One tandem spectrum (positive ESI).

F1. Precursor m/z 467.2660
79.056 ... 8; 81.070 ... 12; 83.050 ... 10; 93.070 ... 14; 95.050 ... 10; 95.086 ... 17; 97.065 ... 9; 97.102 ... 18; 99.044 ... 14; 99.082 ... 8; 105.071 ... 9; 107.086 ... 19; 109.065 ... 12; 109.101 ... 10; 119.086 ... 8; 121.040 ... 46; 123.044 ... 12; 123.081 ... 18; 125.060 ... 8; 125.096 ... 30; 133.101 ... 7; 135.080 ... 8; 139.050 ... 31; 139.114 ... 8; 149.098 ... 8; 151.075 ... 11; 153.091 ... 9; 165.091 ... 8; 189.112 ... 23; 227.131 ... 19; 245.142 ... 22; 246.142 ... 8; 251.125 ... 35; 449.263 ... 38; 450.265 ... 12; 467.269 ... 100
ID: By mass alone: 139.050 C6H7N2O2+, 123.044 C7H7O2+, 107.086 C8H11+, 99.044 C5H7O2+, 97.102 C7H13+, 95.086 C7H11+, 93.070 C7H9+, 81.070 C6H9+. Retention time: 225 s.

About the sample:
Source: Homo sapiens
Instrument: Q Exactive
Preparation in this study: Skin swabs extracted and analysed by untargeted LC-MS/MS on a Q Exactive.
Material: skin swab
Data set: MS Person Group 2
MassIVE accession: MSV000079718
